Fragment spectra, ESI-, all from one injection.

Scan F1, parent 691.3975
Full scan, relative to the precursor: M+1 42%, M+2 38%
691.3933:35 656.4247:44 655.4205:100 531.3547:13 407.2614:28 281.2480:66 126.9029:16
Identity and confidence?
Tentatively CC(C)(C)c1cc(CCC(=O)OCC(CO)(CO)COC(=O)CCc2cc(C(C)(C)C)c(O)c(C(C)(C)C)c2)cc(C(C)(C)C)c1O (C39H60O8, [M+Cl]-). Another ion of the same compound would help confirm this. (p = 0.65). Observed at 550 s.
Fragment ions: m/z 281.2480 C18H33O2- | m/z 655.4205 C39H59O8- | m/z 691.3933 C39H60ClO8- precursor

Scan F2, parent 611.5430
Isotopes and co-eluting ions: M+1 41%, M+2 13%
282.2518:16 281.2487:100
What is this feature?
Ranked ion formulas (unconfirmed): C41H71O3-, score 0.23. Observed at 550 s.

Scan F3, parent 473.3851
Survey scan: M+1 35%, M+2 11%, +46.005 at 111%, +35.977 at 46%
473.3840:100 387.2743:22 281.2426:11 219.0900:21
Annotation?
Tentative composition C27H53O6-. Another ion of the same compound would help confirm this. Observed at 550 s.

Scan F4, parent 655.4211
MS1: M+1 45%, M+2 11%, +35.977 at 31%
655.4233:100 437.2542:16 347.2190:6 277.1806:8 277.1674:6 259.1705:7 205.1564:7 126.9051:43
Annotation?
C39H59O8-; most likely C39H60O8 as [M-H]-. No structure assigned. Observed at 552 s.

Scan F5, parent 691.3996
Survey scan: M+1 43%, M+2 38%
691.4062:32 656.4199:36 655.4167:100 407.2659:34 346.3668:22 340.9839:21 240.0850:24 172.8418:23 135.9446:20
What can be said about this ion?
Tentative composition C39H60ClO8-. Another ion of the same compound would help confirm this. Observed at 552 s.

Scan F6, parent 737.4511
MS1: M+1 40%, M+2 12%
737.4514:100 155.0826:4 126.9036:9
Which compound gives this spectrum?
Tentative composition C37H69O12S-. This scan alone may not settle the call. Observed at 555 s.

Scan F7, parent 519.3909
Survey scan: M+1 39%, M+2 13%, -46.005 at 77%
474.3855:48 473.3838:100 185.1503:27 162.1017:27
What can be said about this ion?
Tentative composition C28H55O8-. Some main peaks are unassigned, so the spectrum may be mixed. Observed at 555 s.

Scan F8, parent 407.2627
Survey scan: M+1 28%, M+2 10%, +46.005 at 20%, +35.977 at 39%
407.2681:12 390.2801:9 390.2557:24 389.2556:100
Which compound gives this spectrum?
Tentative composition C24H39O3S-. This scan alone may not settle the call. Observed at 562 s.

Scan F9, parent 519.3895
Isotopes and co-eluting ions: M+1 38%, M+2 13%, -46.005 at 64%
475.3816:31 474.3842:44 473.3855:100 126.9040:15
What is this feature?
The ion is C28H55O8-. This scan alone may not settle the call. (p = 0.92). Observed at 564 s.
Fragment ions: m/z 473.3855 C27H53O6-

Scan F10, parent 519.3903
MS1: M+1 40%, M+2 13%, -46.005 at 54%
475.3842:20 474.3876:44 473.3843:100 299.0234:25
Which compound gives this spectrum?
The ion is C28H55O8-. This scan alone may not settle the call. (p = 0.92). Observed at 565 s.
Fragment ions: m/z 473.3843 C27H53O6-

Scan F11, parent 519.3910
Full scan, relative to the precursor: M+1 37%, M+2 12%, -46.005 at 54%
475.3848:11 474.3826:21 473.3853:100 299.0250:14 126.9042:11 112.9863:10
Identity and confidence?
Tentative composition C28H55O8-. (p = 0.60). Observed at 568 s.
Fragment ions: m/z 473.3853 C27H53O6-

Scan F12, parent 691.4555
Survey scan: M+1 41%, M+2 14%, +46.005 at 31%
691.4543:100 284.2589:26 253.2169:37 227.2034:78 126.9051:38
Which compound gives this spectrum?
The ion is C36H68O10P-. Observed at 569 s.

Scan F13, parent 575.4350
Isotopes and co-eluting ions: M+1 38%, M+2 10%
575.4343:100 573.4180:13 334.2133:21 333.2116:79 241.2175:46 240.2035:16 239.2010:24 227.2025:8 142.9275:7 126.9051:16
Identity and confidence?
Ranked ion formulas (unconfirmed): C32H63O6S-, score 0.11. Observed at 579 s.

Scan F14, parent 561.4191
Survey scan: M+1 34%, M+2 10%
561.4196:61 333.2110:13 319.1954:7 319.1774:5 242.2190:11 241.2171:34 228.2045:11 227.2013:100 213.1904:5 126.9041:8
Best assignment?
Tentative composition C31H61O6S-. (p = 0.61). Observed at 581 s.
Fragment ions: m/z 227.2013 C14H27O2- | m/z 241.2171 C15H29O2- | m/z 319.1954 C16H31O4S- | m/z 333.2110 C17H33O4S- | m/z 561.4196 C31H61O6S- precursor

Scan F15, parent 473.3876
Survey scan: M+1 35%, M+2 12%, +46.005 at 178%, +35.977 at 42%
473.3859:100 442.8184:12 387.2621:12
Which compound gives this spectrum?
Tentative composition C27H53O6-. Another ion of the same compound would help confirm this. Observed at 584 s.

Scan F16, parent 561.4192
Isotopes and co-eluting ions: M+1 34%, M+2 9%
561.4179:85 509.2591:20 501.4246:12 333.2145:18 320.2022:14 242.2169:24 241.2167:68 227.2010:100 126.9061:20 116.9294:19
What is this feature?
Ranked ion formulas (unconfirmed): C33H58N2O3P-, score 0.09. Observed at 584 s.

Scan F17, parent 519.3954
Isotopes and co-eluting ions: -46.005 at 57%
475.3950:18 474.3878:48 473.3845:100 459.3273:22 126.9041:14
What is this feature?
Tentative composition C34H51N2O2-. This scan alone may not settle the call. Observed at 586 s.

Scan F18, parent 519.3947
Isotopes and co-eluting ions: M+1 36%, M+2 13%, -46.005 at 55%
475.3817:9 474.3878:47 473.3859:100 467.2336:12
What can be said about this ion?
Tentative composition C34H51N2O2-. This scan alone may not settle the call. Observed at 590 s.

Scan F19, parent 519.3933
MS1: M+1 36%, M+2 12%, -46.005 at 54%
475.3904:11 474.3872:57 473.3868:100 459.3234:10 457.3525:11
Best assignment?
The ion is C28H55O8-. This scan alone may not settle the call. (p = 0.91). Observed at 592 s.
Fragment ions: m/z 457.3525 C26H49O6- | m/z 473.3868 C27H53O6-

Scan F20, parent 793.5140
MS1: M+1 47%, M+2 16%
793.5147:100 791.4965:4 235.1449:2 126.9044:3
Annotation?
Tentative composition C41H77O12S-. This scan alone may not settle the call. Observed at 595 s.

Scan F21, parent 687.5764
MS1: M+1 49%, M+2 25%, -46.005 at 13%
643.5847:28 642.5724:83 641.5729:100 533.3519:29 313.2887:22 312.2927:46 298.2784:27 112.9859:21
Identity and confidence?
Reads as inorganic or metal-containing ion. (p = 0.80). Observed at 596 s.

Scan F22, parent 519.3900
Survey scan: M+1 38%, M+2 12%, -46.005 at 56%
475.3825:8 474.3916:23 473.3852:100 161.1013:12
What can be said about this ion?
Tentative composition C28H55O8-. (p = 0.72). Observed at 596 s.
Fragment ions: m/z 473.3852 C27H53O6-

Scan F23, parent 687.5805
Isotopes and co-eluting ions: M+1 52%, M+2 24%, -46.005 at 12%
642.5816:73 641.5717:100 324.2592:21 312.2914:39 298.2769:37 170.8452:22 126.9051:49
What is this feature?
Tentative composition C40H79O8-. This scan alone may not settle the call. (p = 0.82). Observed at 597 s.
Fragment ions: m/z 641.5717 C39H77O6-

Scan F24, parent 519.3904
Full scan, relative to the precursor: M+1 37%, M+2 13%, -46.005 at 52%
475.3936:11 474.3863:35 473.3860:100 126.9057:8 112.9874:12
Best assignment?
Tentative composition C28H55O8-. (p = 0.72). Observed at 598 s.
Fragment ions: m/z 112.9874 C4HO4- | m/z 473.3860 C27H53O6-

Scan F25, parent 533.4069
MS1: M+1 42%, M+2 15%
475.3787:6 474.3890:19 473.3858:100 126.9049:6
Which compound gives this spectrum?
Ranked ion formulas (unconfirmed): C30H53N4O4-, score 0.08. Neutral losses: C2H4O2 to 473.3858. Observed at 598 s.

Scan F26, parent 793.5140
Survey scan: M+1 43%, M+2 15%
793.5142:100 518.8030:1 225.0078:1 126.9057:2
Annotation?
Tentative composition C41H77O12S-. Observed at 599 s.

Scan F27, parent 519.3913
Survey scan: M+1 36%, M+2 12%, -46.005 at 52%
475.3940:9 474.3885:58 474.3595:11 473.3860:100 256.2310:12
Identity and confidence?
The ion is C28H55O8-. This scan alone may not settle the call. (p = 0.91). Observed at 599 s.
Fragment ions: m/z 473.3860 C27H53O6-

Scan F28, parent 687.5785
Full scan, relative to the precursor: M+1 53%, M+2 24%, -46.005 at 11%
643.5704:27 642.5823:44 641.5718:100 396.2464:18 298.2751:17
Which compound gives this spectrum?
Tentative composition C40H79O8-. (p = 0.57). Observed at 600 s.
Fragment ions: m/z 641.5718 C39H77O6-

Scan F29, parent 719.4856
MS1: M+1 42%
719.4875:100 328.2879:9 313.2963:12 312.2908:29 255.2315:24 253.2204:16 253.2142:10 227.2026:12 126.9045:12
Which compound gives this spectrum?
The ion is C38H72O10P-. This scan alone may not settle the call. Observed at 601 s.

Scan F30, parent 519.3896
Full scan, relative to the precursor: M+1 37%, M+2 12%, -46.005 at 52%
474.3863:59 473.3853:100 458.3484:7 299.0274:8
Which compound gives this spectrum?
Tentative composition C28H55O8-. (p = 0.71). Observed at 601 s.
Fragment ions: m/z 473.3853 C27H53O6-

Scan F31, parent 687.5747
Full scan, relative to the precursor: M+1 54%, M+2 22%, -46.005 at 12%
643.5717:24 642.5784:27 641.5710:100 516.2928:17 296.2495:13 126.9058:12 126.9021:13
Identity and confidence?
Reads as inorganic or metal-containing ion. (p = 0.80). Observed at 602 s.

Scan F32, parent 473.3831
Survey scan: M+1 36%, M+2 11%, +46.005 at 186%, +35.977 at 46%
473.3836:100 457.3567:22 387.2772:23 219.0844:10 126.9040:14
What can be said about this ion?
Tentative composition C27H53O6-. Another ion of the same compound would help confirm this. Observed at 605 s.

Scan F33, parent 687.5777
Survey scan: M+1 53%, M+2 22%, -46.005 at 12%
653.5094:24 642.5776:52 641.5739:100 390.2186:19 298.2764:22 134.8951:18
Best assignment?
Reads as inorganic or metal-containing ion. (p = 0.80). Observed at 607 s.

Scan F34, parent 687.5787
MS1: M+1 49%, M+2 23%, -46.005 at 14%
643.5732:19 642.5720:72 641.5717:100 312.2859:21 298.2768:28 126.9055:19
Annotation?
Tentative composition C40H79O8-. This scan alone may not settle the call. Some main peaks are unassigned, so the spectrum may be mixed. Observed at 609 s.

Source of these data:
Species: Asparagopsis taxiformis
MS platform: Bruker timsTOF
Study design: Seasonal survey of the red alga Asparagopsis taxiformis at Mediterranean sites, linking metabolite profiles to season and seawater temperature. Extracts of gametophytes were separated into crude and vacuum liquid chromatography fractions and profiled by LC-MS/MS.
Material: gametophyte thalli
Sample metadata: season: no; month: no; temp: no; year: no
Study: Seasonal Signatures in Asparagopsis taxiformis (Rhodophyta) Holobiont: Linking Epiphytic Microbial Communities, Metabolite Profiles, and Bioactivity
